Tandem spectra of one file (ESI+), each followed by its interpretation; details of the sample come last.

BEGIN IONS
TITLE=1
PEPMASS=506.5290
506.5296 999 C34H68NO+ precursor
380.3968 28
366.3706 22
352.3551 31
339.3511 20
338.3416 51 C22H44NO+
310.3098 19 C20H40NO+
270.3198 22
269.3076 25
268.2999 254 C18H38N+
256.2642 21 C16H34NO+
243.2906 27
242.2837 203 C16H36N+
85.1021 24 C6H13+
END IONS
Likely formula C34H67NO ([M+H]+, ion C34H68NO+). Elutes at 784 s.
Candidates for C34H67NO [M+H]+, with the chance of each: N-hexadecyloctadec-9-enamide, CCCCCCCCC=CCCCCCCCC(=O)NCCCCCCCCCCCCCCCC, p=0.19; CCCCCCC=CCCCCCCCC(=O)NCCCCCCCCCCCCCCCCCC (in silico), p=0.11; something else, p=0.70

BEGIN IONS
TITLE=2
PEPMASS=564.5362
562.4931 30
561.5037 86
561.4012 21
327.3014 27
326.3068 252
310.3094 75 C20H40NO+
309.2997 280
308.2952 733 C20H38NO+
301.2960 80
300.2880 218
283.2804 189
282.2784 999 C18H36NO+
280.2673 23
62.0621 24
END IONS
Likely formula C36H69NO3 ([M+H]+, ion C36H70NO3+). Elutes at 746 s.
Candidates for C36H69NO3 [M+H]+, with the chance of each: N-hexadecanoyl-N-(2-hydroxyethyl)octadec-9-enamide, CCCCCCCCC=CCCCCCCCC(=O)N(CCO)C(=O)CCCCCCCCCCCCCCC, p=0.19; CCCCCCCCC=CCCCCCCCC(=O)NCCOC(=O)CCCCCCCCCCCCCCC (in silico), p=0.10; CCCCCCCCC=CCCCCCCCC(=O)OCCNC(=O)CCCCCCCCCCCCCCC (in silico), p=0.07; something else, p=0.64

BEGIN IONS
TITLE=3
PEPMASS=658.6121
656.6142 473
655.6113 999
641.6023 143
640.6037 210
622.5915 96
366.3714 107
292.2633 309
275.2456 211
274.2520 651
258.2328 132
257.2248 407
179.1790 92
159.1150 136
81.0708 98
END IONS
Composition C43H80NO3+; not identified further. A better scan would help confirm this. Elutes at 784 s.

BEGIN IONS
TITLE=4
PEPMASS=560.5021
560.5010 999 C36H66NO3+ precursor
326.3063 76 C20H40NO2+
308.2949 263 C20H38NO+
300.2910 73
283.2726 40
282.2789 323 C18H36NO+
END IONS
Best ion formula, uncertain: C36H66NO3+. A better scan would help confirm this. Elutes at 745 s.

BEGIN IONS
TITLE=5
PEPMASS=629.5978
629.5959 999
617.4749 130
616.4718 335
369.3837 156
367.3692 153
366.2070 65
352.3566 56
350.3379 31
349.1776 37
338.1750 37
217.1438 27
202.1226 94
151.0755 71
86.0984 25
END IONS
Best ion formula, uncertain: C39H78N2NaO2+. This ion alone may not settle the call. Elutes at 776 s.

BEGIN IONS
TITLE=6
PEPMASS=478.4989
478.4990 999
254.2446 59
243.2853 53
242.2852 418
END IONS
Best ion formula, uncertain: C32H64NO+. Elutes at 732 s.

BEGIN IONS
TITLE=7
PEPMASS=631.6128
631.6140 269 C41H79N2O2+ precursor
628.5856 77
369.3759 26
368.3718 261
367.3684 999 C23H47N2O+
351.3451 75
350.3416 256 C23H44NO+
86.0966 64 C5H12N+
END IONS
Tentatively N-[5-[[(Z)-octadec-9-enoyl]amino]pentyl]octadec-9-enamide, CCCCCCCCC=CCCCCCCCC(=O)NCCCCCNC(=O)CCCCCCCC=CCCCCCCCC or a related isomer (C41H78N2O2, [M+H]+). Class: Fatty Acyls. Elutes at 720 s.
Candidates for C41H78N2O2 [M+H]+, with the chance of each: N-[5-[[(Z)-octadec-9-enoyl]amino]pentyl]octadec-9-enamide, CCCCCCCCC=CCCCCCCCC(=O)NCCCCCNC(=O)CCCCCCCC=CCCCCCCCC, p=0.62; something else, p=0.38

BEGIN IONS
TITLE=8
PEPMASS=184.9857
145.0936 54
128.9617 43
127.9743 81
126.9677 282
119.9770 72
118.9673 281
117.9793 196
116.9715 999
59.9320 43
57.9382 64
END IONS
Reads as inorganic or metal-containing ion. Elutes at 737 s.

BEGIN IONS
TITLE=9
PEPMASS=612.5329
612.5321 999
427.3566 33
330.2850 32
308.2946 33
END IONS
Composition C38H71NNaO3+; not identified further. This ion alone may not settle the call. Elutes at 751 s.

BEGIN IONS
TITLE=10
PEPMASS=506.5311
506.5302 999 C34H68NO+ precursor
394.4024 25
367.3629 18
366.3723 27 C24H48NO+
352.3586 27 C23H46NO+
338.3436 19
324.3208 24
310.3094 34 C20H40NO+
270.3140 21
269.3008 30
268.3007 61 C18H38N+
243.2886 47
242.2846 249 C16H36N+
240.2723 20
END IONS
Likely formula C34H67NO ([M+H]+, ion C34H68NO+). Elutes at 787 s.
Candidates for C34H67NO [M+H]+, with the chance of each: N-hexadecyloctadec-9-enamide, CCCCCCCCC=CCCCCCCCC(=O)NCCCCCCCCCCCCCCCC, p=0.19; CCCCCCC=CCCCCCCCC(=O)NCCCCCCCCCCCCCCCCCC (in silico), p=0.11; something else, p=0.70

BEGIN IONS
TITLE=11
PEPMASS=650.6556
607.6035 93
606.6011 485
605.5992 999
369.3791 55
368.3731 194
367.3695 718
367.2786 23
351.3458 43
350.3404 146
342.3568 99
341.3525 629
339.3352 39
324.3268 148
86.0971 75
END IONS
Ranked ion formulas (unconfirmed): C41H84N3O2+ 0.27. Low-mass fragments fit 86.0971 C5H12N+. Elutes at 717 s.

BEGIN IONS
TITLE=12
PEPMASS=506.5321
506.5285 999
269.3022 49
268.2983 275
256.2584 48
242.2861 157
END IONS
Best ion formula, uncertain: C34H68NO+. A better scan would help confirm this. Elutes at 782 s.

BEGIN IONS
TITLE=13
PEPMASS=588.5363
576.4442 62
353.3519 158
337.3306 37
336.3263 223 C22H42NO+
327.3378 191
326.3051 253 C20H40NO2+
325.2946 67
324.2916 231
311.3150 41
310.3076 201
309.2993 79
308.2958 599 C20H38NO+
307.2824 250
306.2791 999 C20H36NO+
END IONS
Likely formula C38H69NO3 ([M+H]+, ion C38H70NO3+). Class: Fatty Acyls. A better scan would help confirm this. Elutes at 714 s.
Candidates for C38H69NO3 [M+H]+, with the chance of each: CCCCCC=CCC=CCCCCCCCC(=O)NCCOC(=O)CCCCCCCC=CCCCCCCCC (in silico), p=0.17; something else, p=0.83

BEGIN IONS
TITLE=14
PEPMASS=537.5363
537.5389 37 C34H69N2O2+ precursor
300.3106 50
299.3057 174 C18H39N2O+
284.2867 23
283.2821 191
282.2793 999 C18H36NO+
281.2942 124 C18H37N2+
END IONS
Tentatively N-[2-(hexadecanoylamino)ethyl]hexadecanamide, CCCCCCCCCCCCCCCC(=O)NCCNC(=O)CCCCCCCCCCCCCCC or a related isomer (C34H68N2O2, [M+H]+). Elutes at 718 s.
Candidates for C34H68N2O2 [M+H]+, with the chance of each: N-[2-(hexadecanoylamino)ethyl]hexadecanamide, CCCCCCCCCCCCCCCC(=O)NCCNC(=O)CCCCCCCCCCCCCCC, p=0.68; something else, p=0.32

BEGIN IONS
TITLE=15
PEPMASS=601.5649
601.5641 999 C37H74N2NaO2+ precursor
367.3661 133
367.3278 12 C20H44N2NaO2+
350.3406 39 C23H44NO+
342.3598 17
341.3535 128 C21H45N2O+
324.3249 35 C21H42NO+
86.0968 30 C5H12N+
END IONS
Likely formula C37H74N2O2 ([M+Na]+, ion C37H74N2NaO2+). Class: Fatty Acyls. This ion alone may not settle the call. Elutes at 714 s.

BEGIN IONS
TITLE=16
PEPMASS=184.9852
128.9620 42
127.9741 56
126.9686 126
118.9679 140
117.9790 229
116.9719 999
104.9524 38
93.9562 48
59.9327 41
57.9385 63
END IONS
Reads as inorganic or metal-containing ion. Elutes at 744 s.

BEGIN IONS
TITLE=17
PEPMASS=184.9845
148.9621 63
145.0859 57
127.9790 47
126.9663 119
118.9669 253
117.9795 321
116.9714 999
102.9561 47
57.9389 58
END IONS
Reads as inorganic or metal-containing ion. Elutes at 740 s.

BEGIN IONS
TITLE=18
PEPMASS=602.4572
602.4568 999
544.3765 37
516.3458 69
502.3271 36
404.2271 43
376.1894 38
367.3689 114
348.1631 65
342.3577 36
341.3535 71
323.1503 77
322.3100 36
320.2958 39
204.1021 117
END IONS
Unknown. Elutes at 727 s.

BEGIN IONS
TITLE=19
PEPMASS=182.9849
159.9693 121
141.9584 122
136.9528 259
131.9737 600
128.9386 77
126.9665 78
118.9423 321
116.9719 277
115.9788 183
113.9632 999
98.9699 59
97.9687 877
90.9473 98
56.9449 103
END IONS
Reads as inorganic or metal-containing ion. Elutes at 802 s.

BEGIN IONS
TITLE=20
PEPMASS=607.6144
607.6127 340 C39H79N2O2+ precursor
370.3875 300
369.3848 815 C23H49N2O+
369.3330 41
353.3584 81
352.3568 220 C23H46NO+
342.3539 194
341.3530 999 C21H45N2O+
325.3296 66
324.3281 216
322.3126 42
103.1221 43 C5H15N2+
86.0971 126 C5H12N+
END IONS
Likely formula C39H78N2O2 ([M+H]+, ion C39H79N2O2+). Class: Fatty Acyls. Elutes at 775 s.
Candidates for C39H78N2O2 [M+H]+, with the chance of each: CCCCCCCCCCCCCCCCCC(=O)NCCCCCNC(=O)CCCCCCCCCCCCCCC (in silico), p=0.19; something else, p=0.81

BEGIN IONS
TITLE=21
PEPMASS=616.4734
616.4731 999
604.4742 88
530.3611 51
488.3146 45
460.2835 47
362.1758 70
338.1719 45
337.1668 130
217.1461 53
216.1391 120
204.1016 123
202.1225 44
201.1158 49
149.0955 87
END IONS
Ranked ion formulas (unconfirmed): C41H62NO3+ 0.38. Elutes at 743 s.

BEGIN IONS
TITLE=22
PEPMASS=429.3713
429.3712 147 C29H49O2+ precursor
233.1537 58 C15H21O2+
219.1373 67 C14H19O2+
206.1278 37
205.1212 140
191.1057 132 C12H15O2+
184.0728 42
177.0918 172 C11H13O2+
175.1102 61
166.0927 73
165.0904 999 C10H13O2+
164.0827 104 C10H12O2+•
163.1118 169 C11H15O+
149.0963 137 C10H13O+
END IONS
Likely formula C29H48O2 ([M+H]+, ion C29H49O2+). Class: Prenol lipids. Elutes at 793 s.
Candidates for C29H48O2 [M+H]+, with the chance of each: C=C(C)CCCC(C)CCCC(C)CCCC1(C)CCc2c(C)c(O)c(C)c(C)c2O1, p=0.30; C=C(C)C(CCC(C)CCCC(C)C)CCC1(C)CCc2c(C)c(O)c(C)c(C)c2O1, p=0.03; something else, p=0.67

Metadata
Source given for the study: food metagenome
MS platform: maXis
This injection: setting: solid material, frozen; material: Fish_based_zoo; food category: food_source_complex; method: C18 reverse phase UHPLC, ESI positive, Bruker maXis impact HD; extract: ethanol-water (19:1)
Project: GFOP - Food - Beverage - Data set 1
